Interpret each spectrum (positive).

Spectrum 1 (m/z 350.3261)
**Large (50-100%)** 73.0287 [C3H5O2+] 89.0598 151.0966 [C6H15O4+]
**Medium (15-50%)** 57.0704 [C4H9+] 71.0859 [C5H11+] 85.1014 [C6H13+] 133.0863
**Small (0-15%)** 80.9484 161.0816 179.0914
Tentatively 2-[2-(2-tridecoxyethoxy)ethoxy]ethanol, CCCCCCCCCCCCCOCCOCCOCCO or a related isomer (C19H40O4, [M+NH4]+). Class: Organooxygen compounds. RT = 5.5 min.
Chance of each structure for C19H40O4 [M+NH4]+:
- 2-[2-(2-tridecoxyethoxy)ethoxy]ethanol, CCCCCCCCCCCCCOCCOCCOCCO: 37%
- 2-[2-[2-(11-methyldodecoxy)ethoxy]ethoxy]ethanol, CC(C)CCCCCCCCCCOCCOCCOCCO: 3%
- none of these: 60%

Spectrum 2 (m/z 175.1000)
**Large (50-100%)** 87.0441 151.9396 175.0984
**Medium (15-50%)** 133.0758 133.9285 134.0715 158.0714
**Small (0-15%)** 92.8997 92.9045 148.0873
No formula scored well. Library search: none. RT = 5.7 min

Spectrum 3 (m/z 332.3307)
**Large (50-100%)** 332.3307 [C23H42N+ (precursor)]
**Medium (15-50%)** 58.0656 [C3H8N+] 91.0542 [C7H7+] 240.2690 [C16H34N+ (loss of C7H8)]
**Small (0-15%)** 57.0704 [C4H9+] 73.0287 80.9479 89.0597 149.0598 151.0963
[M]+ of C23H42N: Benzyl-dimethyl-tetradecylammonium, CCCCCCCCCCCCCC[N+](C)(C)Cc1ccccc1, or an isomer much like it. Class: Benzene and substituted derivatives. This scan alone may not settle the call. RT = 5.5 min.
Chance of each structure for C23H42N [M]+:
- Benzyl-dimethyl-tetradecylammonium, CCCCCCCCCCCCCC[N+](C)(C)Cc1ccccc1: 92%
- none of these: 8%

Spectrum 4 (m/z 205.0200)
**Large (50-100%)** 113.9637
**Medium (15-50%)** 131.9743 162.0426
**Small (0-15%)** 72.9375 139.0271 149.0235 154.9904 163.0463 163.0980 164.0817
Likely inorganic or metal-containing ion. RT = 5.5 min

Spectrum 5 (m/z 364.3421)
**Large (50-100%)** 89.0597 151.0966 [C6H15O4+]
**Medium (15-50%)** 57.0703 [C4H9+] 71.0858 [C5H11+] 73.0286 [C3H5O2+] 85.1012 [C6H13+] 133.0860
**Small (0-15%)** 135.9407 155.0412 223.9610
Tentatively 2-[2-(2-tetradecoxyethoxy)ethoxy]ethanol, CCCCCCCCCCCCCCOCCOCCOCCO or a related isomer (C20H42O4, [M+NH4]+). Class: Organooxygen compounds. RT = 5.7 min.
Chance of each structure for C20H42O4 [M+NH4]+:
- 2-[2-(2-tetradecoxyethoxy)ethoxy]ethanol, CCCCCCCCCCCCCCOCCOCCOCCO: 41%
- none of these: 59%

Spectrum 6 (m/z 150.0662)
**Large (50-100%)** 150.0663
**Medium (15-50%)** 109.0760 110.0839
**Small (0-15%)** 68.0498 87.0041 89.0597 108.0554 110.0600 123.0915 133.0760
Tentative composition C7H8N3O+. RT = 5.7 min

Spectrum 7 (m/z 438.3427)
**Large (50-100%)** 89.0597 [C4H9O2+] 133.0859 [C6H13O3+] 239.1490 [C10H23O6+]
**Medium (15-50%)** 57.0703 [C4H9+] 71.0858 [C5H11+] 73.0287 [C3H5O2+] 80.9480 85.1013 [C6H13+]
**Small (0-15%)** 177.1124 [C8H17O4+] 393.3205 [C21H45O6+ (loss of CH3NO)]
C22H48NO7+; most likely C22H44O7 as [M+NH4]+. No structure assigned. Class: Carboxylic acids and derivatives. RT = 5.5 min

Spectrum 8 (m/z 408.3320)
**Large (50-100%)** 73.0286 [C3H5O2+] 89.0597 195.1227 [C8H19O5+]
**Medium (15-50%)** 57.0704 [C4H9+] 71.0858 [C5H11+] 85.1013 [C6H13+] 133.0859 363.3109 [C20H43O5+ (loss of CH3NO)]
**Small (0-15%)** 80.9480 177.1123
Tentatively 2-[2-[2-(2-dodecoxyethoxy)ethoxy]ethoxy]ethyl formate, CCCCCCCCCCCCOCCOCCOCCOCCOC=O or a related isomer (C21H42O6, [M+NH4]+). Class: Carboxylic acids and derivatives. RT = 5.6 min.
Chance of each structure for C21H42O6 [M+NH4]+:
- 2-[2-[2-(2-dodecoxyethoxy)ethoxy]ethoxy]ethyl formate, CCCCCCCCCCCCOCCOCCOCCOCCOC=O: 41%
- none of these: 59%

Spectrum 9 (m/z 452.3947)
**Large (50-100%)** 89.0597
**Medium (15-50%)** 57.0703 [C4H9+] 71.0858 [C5H11+] 85.1013 [C6H13+] 133.0860 239.1483 [C10H23O6+]
**Small (0-15%)** 73.0287 [C3H5O2+] 155.0697 [C8H11O3+] 163.1332 [C8H19O3+] 435.3696 [C24H51O6+ (loss of NH3)]
Tentatively CCCCCCCCCCCCCCOCCOCCOCCOCCOCCO or a related isomer (C24H50O6, [M+NH4]+). Class: Organooxygen compounds. RT = 5.7 min.
Chance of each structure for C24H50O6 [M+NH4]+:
- CCCCCCCCCCCCCCOCCOCCOCCOCCOCCO: 42%
- none of these: 58%

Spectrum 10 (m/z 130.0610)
**Large (50-100%)** 85.0397 [C3H5N2O+ (loss of CH3NO)] 87.0041
**Medium (15-50%)** 87.0554 [C3H7N2O+ (loss of HNCO)] 113.9638
**Small (0-15%)** 59.0608 [C2H7N2+ (loss of C2HNO2)] 60.0449 [C2H6NO+ (loss of C2H2N2O)] 77.9988 87.0919 88.0758 96.0094
C4H8N3O2+; most likely C4H7N3O2 as [M+H]+. No structure assigned. RT = 5.7 min

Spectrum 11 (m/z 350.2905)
**Large (50-100%)** 73.0287 [C3H5O2+] 89.0598 151.0966 [C6H15O4+]
**Medium (15-50%)** 57.0703 [C4H9+] 71.0858 [C5H11+] 85.1011 [C6H13+]
**Small (0-15%)** 80.9481 133.0857 161.0810 179.0918 [C7H15O5+]
C18H40NO5+; most likely C18H36O5 as [M+NH4]+. No structure assigned. Class: Carboxylic acids and derivatives. RT = 5.5 min.
Chance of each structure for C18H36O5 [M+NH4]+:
- CCCCCCCCCCCOCCOCCOCCOC=O (in silico): 19%
- none of these: 81%

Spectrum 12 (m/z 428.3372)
**Large (50-100%)** 80.9481 319.3002 [C22H39O+]
**Medium (15-50%)** 69.0703 [C5H9+] 81.0702 [C6H9+] 95.0857 [C7H11+] 97.1012 [C7H13+] 336.3260 [C22H42NO+ (loss of C2H4O4)]
**Small (0-15%)** 83.0856 [C6H11+] 111.1173 [C8H15+] 301.2893 [C22H37+]
Tentative composition C24H46NO5+. This spectrum alone may not be enough to confirm it. RT = 5.5 min

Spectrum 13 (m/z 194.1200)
**Large (50-100%)** 135.0441 [C8H7O2+ (loss of C3H9N)] 194.1170 [C11H16NO2+ (precursor)]
**Medium (15-50%)** 58.0656 [C3H8N+]
**Small (0-15%)** 89.0597 107.0490 [C7H7O+ (loss of C4H9NO)] 135.0915 136.0489 136.0865 152.0813 176.0815
C11H16NO2+; most likely C11H15NO2 as [M+H]+. No structure assigned. RT = 5.7 min

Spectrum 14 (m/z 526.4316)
**Large (50-100%)** 89.0598 133.0859
**Medium (15-50%)** 57.0704 [C4H9+] 71.0858 [C5H11+] 73.0290 [C3H5O2+] 177.1132
**Small (0-15%)** 80.9481 82.9454 85.1016 [C6H13+] 327.2013 [C14H31O8+]
Tentatively CCCCCCCCCCCCCOCCOCCOCCOCCOCCOCCOCCO or a related isomer (C27H56O8, [M+NH4]+). Class: Organooxygen compounds. RT = 5.5 min.
Chance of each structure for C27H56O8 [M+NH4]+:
- CCCCCCCCCCCCCOCCOCCOCCOCCOCCOCCOCCO: 41%
- CC(C)CCCCCCCCCCOCCOCCOCCOCCOCCOCCOCCO: 4%
- none of these: 55%

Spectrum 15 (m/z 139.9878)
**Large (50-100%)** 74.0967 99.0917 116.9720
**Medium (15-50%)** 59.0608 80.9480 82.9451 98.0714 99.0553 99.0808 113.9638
Likely inorganic or metal-containing ion. This scan alone may not settle the call. RT = 5.5 min

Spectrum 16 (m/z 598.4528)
**Large (50-100%)** 73.0288 [C3H5O2+] 89.0599 [C4H9O2+]
**Medium (15-50%)** 57.0704 [C4H9+] 71.0858 [C5H11+] 85.1010 [C6H13+] 133.0861 [C6H13O3+]
**Small (0-15%)** 177.1124 [C8H17O4+] 278.3331 300.1138 493.5717
Tentative composition C30H64NO10+. RT = 5.7 min.
Chance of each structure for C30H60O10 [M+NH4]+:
- CCCCCCCCCCCCCC(=O)OCCOCCOCCOCCOCCOCCOCCOCCO: 8%
- CCCCCCCCCCCCOCCOCCOCCOCCOCCOCCOCCOCCOC(C)=O: 3%
- none of these: 89%

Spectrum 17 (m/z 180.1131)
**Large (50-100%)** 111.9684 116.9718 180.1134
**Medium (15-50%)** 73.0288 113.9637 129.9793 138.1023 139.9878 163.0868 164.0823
Tentative composition C9H14N3O+. This scan alone may not settle the call. RT = 5.5 min

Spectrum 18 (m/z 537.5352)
**Large (50-100%)** 282.2785 [C18H36NO+]
**Medium (15-50%)** 281.2949 [C18H37N2+] 299.3046 [C18H39N2O+]
**Small (0-15%)** 283.2827 537.5361 [C34H69N2O2+ (precursor)]
Tentatively N-[2-(hexadecanoylamino)ethyl]hexadecanamide, CCCCCCCCCCCCCCCC(=O)NCCNC(=O)CCCCCCCCCCCCCCC or a related isomer (C34H68N2O2, [M+H]+). Class: Fatty Acyls. RT = 5.6 min.
Chance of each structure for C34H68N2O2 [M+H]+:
- N-[2-(hexadecanoylamino)ethyl]hexadecanamide, CCCCCCCCCCCCCCCC(=O)NCCNC(=O)CCCCCCCCCCCCCCC: 42%
- 2-hexyl-N-[2-(2-hexyldecanoylamino)ethyl]decanamide, CCCCCCCCC(CCCCCC)C(=O)NCCNC(=O)C(CCCCCC)CCCCCCCC: 4%
- none of these: 54%

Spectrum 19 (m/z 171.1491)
**Large (50-100%)** 130.0612
**Medium (15-50%)** 72.0447 [C3H6NO+ (loss of C6H13N)] 89.0709 [C3H9N2O+ (loss of C6H10)] 100.1121 [C6H14N+ (loss of C3H5NO)] 171.1492 [C9H19N2O+ (precursor)]
**Small (0-15%)** 59.0608 [C2H7N2+] 85.0398 [C3H5N2O+ (loss of C6H14)] 85.0760 [C4H9N2+ (loss of C5H10O)] 111.0919 [C6H11N2+ (loss of C3H8O)] 112.0758 [C6H10NO+ (loss of C3H9N)]
C9H19N2O+; most likely C9H18N2O as [M+H]+. No structure assigned. RT = 5.8 min.
Chance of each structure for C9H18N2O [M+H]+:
- 3-amino-N-cyclohexylpropanamide, NCCC(=O)NC1CCCCC1: 11%
- 3-amino-N-(1-methylcyclopentyl)propanamide, CC1(NC(=O)CCN)CCCC1: 5%
- 2-amino-N-cyclohexylpropanamide, CC(N)C(=O)NC1CCCCC1: 3%
- 3-Cyclohexyl-1,1-dimethylurea, CN(C)C(=O)NC1CCCCC1: 3%
- none of these: 78%

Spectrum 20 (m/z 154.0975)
**Large (50-100%)** 126.0662 [C5H8N3O+ (loss of C2H4)] 154.0974 [C7H12N3O+ (precursor)]
**Small (0-15%)** 59.0608 [C2H7N2+ (loss of C5H5NO)] 70.0654 [C4H8N+ (loss of C3H4N2O)] 101.0113 112.0504 [C4H6N3O+ (loss of C3H6)] 112.0871 [C5H10N3+ (loss of C2H2O)] 113.0710 [C5H9N2O+ (loss of C2H3N)] 113.9639 131.9743
C7H12N3O+; most likely C7H11N3O as [M+H]+. No structure assigned. RT = 5.6 min.
Chance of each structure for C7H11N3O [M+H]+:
- N-Acetylhistamine, CC(=O)NCCc1c[nH]cn1: 11%
- none of these: 89%

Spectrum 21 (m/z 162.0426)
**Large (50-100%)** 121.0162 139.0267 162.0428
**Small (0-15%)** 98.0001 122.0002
Likely calcium adduct ion: CaC2H10N4O2+. RT = 5.6 min

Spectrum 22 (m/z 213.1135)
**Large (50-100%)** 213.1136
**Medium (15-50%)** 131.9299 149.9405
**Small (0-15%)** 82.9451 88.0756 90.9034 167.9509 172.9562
Likely inorganic or metal-containing ion. RT = 5.6 min

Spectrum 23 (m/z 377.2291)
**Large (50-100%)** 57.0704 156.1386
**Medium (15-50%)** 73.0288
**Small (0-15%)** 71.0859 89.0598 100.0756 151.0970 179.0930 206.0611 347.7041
Formula candidates: C17H33N2O7+ 0.17. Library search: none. RT = 5.7 min

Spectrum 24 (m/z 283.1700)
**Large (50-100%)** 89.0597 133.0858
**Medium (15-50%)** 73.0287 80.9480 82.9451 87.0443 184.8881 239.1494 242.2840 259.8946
No formula scored well. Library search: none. RT = 5.5 min

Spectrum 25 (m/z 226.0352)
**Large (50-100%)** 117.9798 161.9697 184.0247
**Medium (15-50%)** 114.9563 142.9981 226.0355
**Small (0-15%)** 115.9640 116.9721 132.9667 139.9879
Likely inorganic or metal-containing ion. This scan alone may not settle the call. RT = 5.6 min

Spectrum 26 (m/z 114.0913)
**Large (50-100%)** 114.0914 [C6H12NO+ (precursor)]
**Medium (15-50%)** 72.0810 [C4H10N+ (loss of C2H2O)] 73.0763
**Small (0-15%)** 56.0499 [C3H6N+ (loss of C3H6O)] 59.0608 70.0654 [C4H8N+ (loss of C2H4O)] 74.0603 [C3H8NO+ (loss of C3H4)] 79.0545 [C6H7+ (loss of H2O + NH3)] 86.0602 [C4H8NO+ (loss of C2H4)] 96.0808 [C6H10N+ (loss of H2O)]
C6H12NO+; most likely C6H11NO as [M+H]+. No structure assigned. RT = 5.7 min.
Chance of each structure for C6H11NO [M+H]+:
- Caprolactam, OC1=NCCCCC1: 12%
- 3-iminohexan-2-one, CCCC(=N)C(C)=O: 7%
- 4-iminohexan-2-one, CCC(=N)CC(C)=O: 4%
- none of these: 77%

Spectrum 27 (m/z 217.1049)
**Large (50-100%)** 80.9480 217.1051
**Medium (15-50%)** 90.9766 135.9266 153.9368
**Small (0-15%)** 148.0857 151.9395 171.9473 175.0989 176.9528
Likely inorganic or metal-containing ion. RT = 5.5 min

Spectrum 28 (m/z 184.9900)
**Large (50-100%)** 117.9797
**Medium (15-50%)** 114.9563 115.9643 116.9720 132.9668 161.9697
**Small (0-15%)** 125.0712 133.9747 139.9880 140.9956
Likely inorganic or metal-containing ion. RT = 5.7 min

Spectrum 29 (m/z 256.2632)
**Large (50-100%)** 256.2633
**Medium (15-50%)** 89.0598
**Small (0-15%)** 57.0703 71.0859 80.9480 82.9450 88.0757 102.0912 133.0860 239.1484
Ion formula C16H34NO+; adduct and structure open. RT = 5.6 min

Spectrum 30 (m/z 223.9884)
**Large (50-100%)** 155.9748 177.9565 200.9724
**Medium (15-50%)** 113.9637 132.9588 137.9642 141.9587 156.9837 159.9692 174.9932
Likely inorganic or metal-containing ion. RT = 5.8 min

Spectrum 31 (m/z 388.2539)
**Large (50-100%)** 89.0597 [C4H9O2+] 133.0859 [C6H13O3+]
**Medium (15-50%)** 177.1125 [C8H17O4+]
**Small (0-15%)** 80.9478 103.9638 210.8332 258.0450 264.8741 371.2267 [C16H35O9+ (loss of NH3)] 377.1867
[M+NH4]+ of C16H34O9; best candidate, uncertain: Octaethylene glycol, OCCOCCOCCOCCOCCOCCOCCOCCO. Class: Organooxygen compounds. RT = 5.7 min.
Chance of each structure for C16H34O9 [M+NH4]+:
- Octaethylene glycol, OCCOCCOCCOCCOCCOCCOCCOCCO: 52%
- none of these: 48%

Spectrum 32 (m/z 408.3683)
**Large (50-100%)** 89.0598 195.1223 [C8H19O5+]
**Medium (15-50%)** 57.0705 [C4H9+] 85.1013 [C6H13+] 133.0858
**Small (0-15%)** 71.0860 [C5H11+] 73.0287 [C3H5O2+] 107.0702 [C4H11O3+] 156.1387 [C9H18NO+] 391.3417 [C22H47O5+ (loss of NH3)]
Tentatively 2-[2-[2-(2-tetradecoxyethoxy)ethoxy]ethoxy]ethanol, CCCCCCCCCCCCCCOCCOCCOCCOCCO or a related isomer (C22H46O5, [M+NH4]+). Class: Organooxygen compounds. RT = 5.7 min.
Chance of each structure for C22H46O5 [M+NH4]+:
- 2-[2-[2-(2-tetradecoxyethoxy)ethoxy]ethoxy]ethanol, CCCCCCCCCCCCCCOCCOCCOCCOCCO: 39%
- none of these: 61%

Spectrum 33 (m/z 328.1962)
**Large (50-100%)** 73.0286 [C3H5O2+] 89.0597 [C4H9O2+] 133.0862 [C6H13O3+]
**Medium (15-50%)** 283.1748 [C12H27O7+ (loss of CH3NO)]
**Small (0-15%)** 80.9480 82.9453 177.1124 [C8H17O4+] 191.1285 [C9H19O4+]
Tentatively O=COCCOCCOCCOCCOCCOCCO or a related isomer (C13H26O8, [M+NH4]+). Class: Carboxylic acids and derivatives. RT = 5.7 min.
Chance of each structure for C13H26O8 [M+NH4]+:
- O=COCCOCCOCCOCCOCCOCCO: 44%
- none of these: 56%

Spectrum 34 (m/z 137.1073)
**Large (50-100%)** 137.1073 [C8H13N2+ (precursor)]
**Small (0-15%)** 56.0500 [C3H6N+ (loss of C5H7N)] 69.0451 [C3H5N2+ (loss of C5H8)] 95.0605 [C5H7N2+ (loss of C3H6)] 96.0807 [C6H10N+ (loss of C2H3N)] 109.0763 [C6H9N2+ (loss of C2H4)] 110.0599 110.0715 111.0553 119.0603
Ion formula C8H13N2+; adduct and structure open. RT = 5.6 min

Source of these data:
MS platform: Q Exactive
Study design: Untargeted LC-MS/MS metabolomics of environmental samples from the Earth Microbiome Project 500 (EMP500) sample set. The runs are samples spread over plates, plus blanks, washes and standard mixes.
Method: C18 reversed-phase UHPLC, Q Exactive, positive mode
Run type: blank
Study: EMP 500 Metabolomics
